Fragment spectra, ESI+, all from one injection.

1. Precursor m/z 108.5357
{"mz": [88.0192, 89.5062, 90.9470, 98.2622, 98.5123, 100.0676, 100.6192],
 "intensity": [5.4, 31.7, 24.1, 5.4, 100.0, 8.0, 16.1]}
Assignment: Reads as inorganic or metal-containing ion. A better scan would help confirm this. (p = 0.78). Eluted at 1.3 min.

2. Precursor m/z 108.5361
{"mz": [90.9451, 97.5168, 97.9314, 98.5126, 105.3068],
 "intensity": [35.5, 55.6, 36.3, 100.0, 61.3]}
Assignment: Reads as inorganic or metal-containing ion. (p = 0.80). Eluted at 1.5 min.

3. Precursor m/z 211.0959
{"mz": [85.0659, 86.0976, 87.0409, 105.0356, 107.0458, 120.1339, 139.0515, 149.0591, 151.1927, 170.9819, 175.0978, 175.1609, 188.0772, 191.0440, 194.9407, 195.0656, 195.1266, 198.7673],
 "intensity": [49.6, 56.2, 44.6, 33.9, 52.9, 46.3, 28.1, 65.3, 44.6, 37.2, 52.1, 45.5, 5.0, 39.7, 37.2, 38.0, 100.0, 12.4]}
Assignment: Low-mass fragments fit 85.0659 C5H9O+. Eluted at 0.9 min.

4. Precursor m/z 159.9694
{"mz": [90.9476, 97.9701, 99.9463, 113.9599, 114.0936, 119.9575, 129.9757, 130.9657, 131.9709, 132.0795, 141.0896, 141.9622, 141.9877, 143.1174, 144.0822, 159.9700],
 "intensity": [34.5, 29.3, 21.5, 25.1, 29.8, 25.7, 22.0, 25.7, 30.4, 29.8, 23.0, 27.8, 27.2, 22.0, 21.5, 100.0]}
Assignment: Tentative composition C4H2NO4S+. A better scan would help confirm this. Eluted at 1.5 min.

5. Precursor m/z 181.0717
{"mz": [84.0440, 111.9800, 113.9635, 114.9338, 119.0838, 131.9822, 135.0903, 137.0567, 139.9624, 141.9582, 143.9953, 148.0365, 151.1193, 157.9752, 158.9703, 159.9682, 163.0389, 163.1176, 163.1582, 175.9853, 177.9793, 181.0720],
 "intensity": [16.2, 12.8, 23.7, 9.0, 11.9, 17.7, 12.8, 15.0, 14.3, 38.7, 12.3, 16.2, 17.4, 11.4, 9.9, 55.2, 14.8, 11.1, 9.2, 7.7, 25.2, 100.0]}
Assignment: Tentative composition C7H9N4O2+. This spectrum alone may not be enough to confirm it. Some main peaks are unassigned, so the spectrum may be mixed. Eluted at 1.2 min.

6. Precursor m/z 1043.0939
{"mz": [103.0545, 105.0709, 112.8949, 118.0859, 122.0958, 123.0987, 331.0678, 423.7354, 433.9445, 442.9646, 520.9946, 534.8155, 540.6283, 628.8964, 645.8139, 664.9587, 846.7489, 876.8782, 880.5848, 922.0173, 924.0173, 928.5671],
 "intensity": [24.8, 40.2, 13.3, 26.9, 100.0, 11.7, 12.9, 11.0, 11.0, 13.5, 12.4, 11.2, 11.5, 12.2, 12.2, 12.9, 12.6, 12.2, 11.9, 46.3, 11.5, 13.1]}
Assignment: Low-mass fragments fit 118.0859 C5H12NO2+, 103.0545 C8H7+. Eluted at 0.8 min.

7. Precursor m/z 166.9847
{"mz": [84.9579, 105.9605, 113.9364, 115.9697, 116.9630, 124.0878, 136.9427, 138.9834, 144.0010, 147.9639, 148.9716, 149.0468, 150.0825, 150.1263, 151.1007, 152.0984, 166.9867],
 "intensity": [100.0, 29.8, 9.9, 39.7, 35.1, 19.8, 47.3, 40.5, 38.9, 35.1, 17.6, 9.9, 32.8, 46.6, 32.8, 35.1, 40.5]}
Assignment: Reads as inorganic or metal-containing ion. A better scan would help confirm this. (p = 0.65). Eluted at 1.3 min.

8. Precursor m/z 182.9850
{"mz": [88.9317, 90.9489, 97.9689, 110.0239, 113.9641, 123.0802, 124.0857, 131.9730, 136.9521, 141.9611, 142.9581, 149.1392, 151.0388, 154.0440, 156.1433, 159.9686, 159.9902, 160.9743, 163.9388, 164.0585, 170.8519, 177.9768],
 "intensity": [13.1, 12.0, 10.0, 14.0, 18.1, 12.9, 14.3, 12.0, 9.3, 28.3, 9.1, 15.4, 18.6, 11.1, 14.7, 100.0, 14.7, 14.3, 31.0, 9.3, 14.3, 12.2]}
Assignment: Reads as inorganic or metal-containing ion. A better scan would help confirm this. (p = 0.78). Eluted at 1.0 min.

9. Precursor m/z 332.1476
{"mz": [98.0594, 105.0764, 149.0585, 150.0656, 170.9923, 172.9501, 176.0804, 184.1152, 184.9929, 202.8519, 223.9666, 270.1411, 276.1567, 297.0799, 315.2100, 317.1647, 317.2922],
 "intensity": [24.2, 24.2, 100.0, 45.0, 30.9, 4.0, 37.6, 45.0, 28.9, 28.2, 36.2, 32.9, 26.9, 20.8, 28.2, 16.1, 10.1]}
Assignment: Tentative composition C18H22NO5+. A better scan would help confirm this. Some main peaks are unassigned, so the spectrum may be mixed. Eluted at 0.9 min.

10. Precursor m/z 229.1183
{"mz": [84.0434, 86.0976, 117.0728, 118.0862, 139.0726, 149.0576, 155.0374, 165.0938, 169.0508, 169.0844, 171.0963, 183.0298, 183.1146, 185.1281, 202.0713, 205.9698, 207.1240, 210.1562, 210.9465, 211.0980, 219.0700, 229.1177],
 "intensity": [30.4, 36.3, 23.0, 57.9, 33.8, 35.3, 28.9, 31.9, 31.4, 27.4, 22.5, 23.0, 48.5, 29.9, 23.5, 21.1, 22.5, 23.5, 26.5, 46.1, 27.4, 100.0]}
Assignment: Tentative composition C10H17N2O4+. Eluted at 1.1 min.

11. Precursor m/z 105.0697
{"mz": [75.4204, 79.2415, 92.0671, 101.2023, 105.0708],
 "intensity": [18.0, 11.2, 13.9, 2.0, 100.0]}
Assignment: Ion formula C8H9+; adduct and structure open. A better scan would help confirm this. Eluted at 0.9 min.

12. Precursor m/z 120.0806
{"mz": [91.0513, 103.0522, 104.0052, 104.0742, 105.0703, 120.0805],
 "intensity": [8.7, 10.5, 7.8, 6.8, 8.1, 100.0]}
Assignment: Tentative composition C8H10N+. Eluted at 0.8 min.

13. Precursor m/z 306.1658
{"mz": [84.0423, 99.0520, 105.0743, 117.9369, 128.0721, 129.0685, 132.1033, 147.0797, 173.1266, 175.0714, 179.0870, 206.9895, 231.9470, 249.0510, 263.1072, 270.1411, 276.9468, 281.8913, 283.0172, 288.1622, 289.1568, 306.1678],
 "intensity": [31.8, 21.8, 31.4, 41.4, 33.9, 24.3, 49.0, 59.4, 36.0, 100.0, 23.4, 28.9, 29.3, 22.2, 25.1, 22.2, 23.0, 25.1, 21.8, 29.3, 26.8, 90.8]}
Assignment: Ion formula C12H24N3O6+; adduct and structure open. A better scan would help confirm this. Eluted at 0.8 min.

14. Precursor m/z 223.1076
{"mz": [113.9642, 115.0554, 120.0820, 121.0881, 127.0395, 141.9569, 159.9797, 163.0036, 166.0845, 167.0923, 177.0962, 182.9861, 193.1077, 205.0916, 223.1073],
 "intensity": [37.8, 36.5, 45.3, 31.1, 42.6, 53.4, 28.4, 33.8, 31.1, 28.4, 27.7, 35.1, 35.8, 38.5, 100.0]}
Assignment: Ion formula C11H15N2O3+; adduct and structure open. A better scan would help confirm this. Some main peaks are unassigned, so the spectrum may be mixed. Eluted at 1.4 min.

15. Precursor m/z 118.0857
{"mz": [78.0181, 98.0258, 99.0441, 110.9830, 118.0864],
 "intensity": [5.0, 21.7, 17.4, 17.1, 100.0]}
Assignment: Tentative composition C5H12NO2+. A better scan would help confirm this. Eluted at 1.3 min.

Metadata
Organism: Homo sapiens
Instrument: maXis
This injection: treatment: personal products resumed; clinical group: healthy; time: week 9; method: C18 positive ESI, maXis Q-TOF; material: skin swab, Foot
Study: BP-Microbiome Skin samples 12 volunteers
